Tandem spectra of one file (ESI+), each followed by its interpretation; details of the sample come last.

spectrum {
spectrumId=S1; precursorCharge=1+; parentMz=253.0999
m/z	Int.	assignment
55.0183	21	C3H3O+
73.0286	14	C3H5O2+
79.0544	27	C6H7+
80.0577	24
91.0546	12	C7H7+
92.0578	14
95.0495	24	C6H7O+
96.0527	19
103.0546	46	C8H7+
104.0578	71
105.0704	31	C8H9+
106.0657	12	C7H8N+
106.0739	45
107.0745	19
108.0766	19
115.0544	30	C9H7+
119.0692	11
120.0813	30	C8H10N+
121.0845	49
123.1006	13
125.0156	100
128.0623	51	C10H8+•
130.0654	12
131.0689	26
132.0687	21	C8H8N2+•
133.0722	49
138.9953	18
141.0703	73	C11H9+
142.0781	42	C11H10+•
147.0922	45	C9H11N2+
148.0957	100
163.0312	19
165.0577	18
177.0473	28
182.0835	26	C12H10N2+•
205.0423	18
}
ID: Ion C12H17N2O2S+, likely [M+H]+ of C12H16N2O2S; structure open. A better scan would help confirm this. Estimated probability 0.89. Eluted at 348 s. Collision energy 53.

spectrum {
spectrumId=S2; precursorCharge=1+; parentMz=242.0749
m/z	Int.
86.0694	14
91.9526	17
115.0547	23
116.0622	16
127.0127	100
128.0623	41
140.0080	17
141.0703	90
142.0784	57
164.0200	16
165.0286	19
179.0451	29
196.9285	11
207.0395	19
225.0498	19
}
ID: Ion formula C12H15ClNO2+; adduct and structure open. What was isolated is the M+2 isotope of that ion. Eluted at 362 s. Collision energy 53.

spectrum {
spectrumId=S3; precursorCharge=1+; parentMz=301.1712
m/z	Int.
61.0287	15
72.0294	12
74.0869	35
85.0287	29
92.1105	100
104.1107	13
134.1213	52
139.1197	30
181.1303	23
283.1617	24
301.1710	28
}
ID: Precursor loses H2O to 283.1617, C6H10O5 to 139.1197. Eluted at 338 s. Collision energy 53.

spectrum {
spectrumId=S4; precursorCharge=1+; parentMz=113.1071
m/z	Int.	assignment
72.0810	31	C4H10N+ (C2H3N lost)
87.3188	3
98.7071	3
106.9932	3
113.1077	100	C6H13N2+ precursor
}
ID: Ion formula C6H13N2+; adduct and structure open. A better scan would help confirm this. Estimated probability 0.98. Eluted at 362 s. Collision energy 53.

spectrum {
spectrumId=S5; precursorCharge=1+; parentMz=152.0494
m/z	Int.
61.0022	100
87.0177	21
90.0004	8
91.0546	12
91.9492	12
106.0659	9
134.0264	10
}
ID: Unknown. Eluted at 335 s. Collision energy 53.

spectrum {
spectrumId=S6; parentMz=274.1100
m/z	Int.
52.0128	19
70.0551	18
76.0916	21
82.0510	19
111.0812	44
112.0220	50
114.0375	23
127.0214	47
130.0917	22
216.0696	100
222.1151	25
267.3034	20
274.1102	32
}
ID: Tentative formulas, best first: C12H20NO4S+, score 0.69. If right, neutral C12H19NO4S, [M+H]+. If C12H20NO4S+: assigned ions: 216.0696 C9H14NO3S+, 127.0214 C6H7OS+, 114.0375 C5H8NS+, 112.0220 C5H6NS+, 111.0812 C7H11O+. Eluted at 362 s. Collision energy 53.

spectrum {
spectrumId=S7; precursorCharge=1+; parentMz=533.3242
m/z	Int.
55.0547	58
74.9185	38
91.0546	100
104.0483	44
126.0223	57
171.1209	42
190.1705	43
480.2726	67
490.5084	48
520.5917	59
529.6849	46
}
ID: Ion formula probably C26H49N2O7S+. Eluted at 339 s. Collision energy 53.

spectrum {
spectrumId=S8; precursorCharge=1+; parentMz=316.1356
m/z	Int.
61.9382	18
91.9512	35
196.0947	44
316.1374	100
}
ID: Ion formula probably C12H23NNaO7+. A better scan would help confirm this. Eluted at 359 s. Collision energy 53.

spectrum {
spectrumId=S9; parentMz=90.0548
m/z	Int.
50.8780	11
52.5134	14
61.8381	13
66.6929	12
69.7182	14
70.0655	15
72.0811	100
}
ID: Ion formula C3H8NO2+; adduct and structure open. Much of the strong signal is not assigned to this ion. Eluted at 335 s. Collision energy 53.

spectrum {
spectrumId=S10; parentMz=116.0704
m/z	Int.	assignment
70.0654	100	C4H8N+ (CH2O2 lost)
71.0131	27	C3H3O2+ (C2H7N lost)
88.0394	17	C3H6NO2+ (C2H4 lost)
116.0710	12	C5H10NO2+ precursor
}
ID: Ion C5H10NO2+, likely [M+H]+ of C5H9NO2; structure open. Class: Carboxylic acids and derivatives. Estimated probability 0.88. Eluted at 349 s. Collision energy 53.
Ranked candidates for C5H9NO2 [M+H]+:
0.41 Proline, O=C(O)C1CCCN1
0.59 something else

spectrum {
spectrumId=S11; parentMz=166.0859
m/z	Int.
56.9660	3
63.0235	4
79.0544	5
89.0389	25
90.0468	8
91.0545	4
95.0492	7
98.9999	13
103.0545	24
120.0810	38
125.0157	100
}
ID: Ion formula C9H12NO2+; adduct and structure open. Much of the strong signal is not assigned to this ion. Eluted at 359 s. Collision energy 53.

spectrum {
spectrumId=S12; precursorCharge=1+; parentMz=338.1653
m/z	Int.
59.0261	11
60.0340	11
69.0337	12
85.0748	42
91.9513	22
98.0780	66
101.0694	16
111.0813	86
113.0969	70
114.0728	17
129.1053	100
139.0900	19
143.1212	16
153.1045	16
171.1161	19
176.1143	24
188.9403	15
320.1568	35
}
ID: Precursor loses H2O to 320.1568, C6H10O5 to 176.1143. Eluted at 339 s. Collision energy 53.

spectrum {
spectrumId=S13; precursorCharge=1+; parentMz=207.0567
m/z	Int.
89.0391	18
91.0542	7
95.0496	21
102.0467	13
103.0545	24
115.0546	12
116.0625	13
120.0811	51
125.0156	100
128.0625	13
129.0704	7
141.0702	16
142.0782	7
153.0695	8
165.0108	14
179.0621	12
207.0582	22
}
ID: Precursor loses CO to 179.0621, C3H6 to 165.0108. Eluted at 362 s. Collision energy 53.

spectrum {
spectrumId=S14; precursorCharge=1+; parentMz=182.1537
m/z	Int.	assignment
51.0365	38
58.0655	100	C3H8N+
63.0143	41
83.0493	88	C5H7O+ (C6H13N lost)
97.1009	46	C7H13+ (C4H7NO lost)
119.1098	47
182.1545	97	C11H20NO+ precursor
}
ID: Ion formula probably C11H20NO+. Estimated probability 0.88. Eluted at 336 s. Collision energy 53.

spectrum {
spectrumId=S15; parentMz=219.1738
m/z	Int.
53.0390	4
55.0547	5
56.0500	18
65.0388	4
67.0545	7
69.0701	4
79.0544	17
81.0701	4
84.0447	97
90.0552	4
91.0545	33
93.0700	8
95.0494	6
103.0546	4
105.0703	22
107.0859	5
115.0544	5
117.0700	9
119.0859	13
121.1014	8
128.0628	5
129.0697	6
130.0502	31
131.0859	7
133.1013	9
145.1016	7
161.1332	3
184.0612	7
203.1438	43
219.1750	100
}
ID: Ion formula C15H23O+; adduct and structure open. Eluted at 355 s. Collision energy 53.

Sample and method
Species: Rattus norvegicus
Instrument: Thermo Q Exactive Orbitrap
Sample metadata: material: serum; time: 3 weeks treatment; treatment: fluoxetine; health: control (group housed); dose: 15 mg/kg/day; group: Control
Dataset: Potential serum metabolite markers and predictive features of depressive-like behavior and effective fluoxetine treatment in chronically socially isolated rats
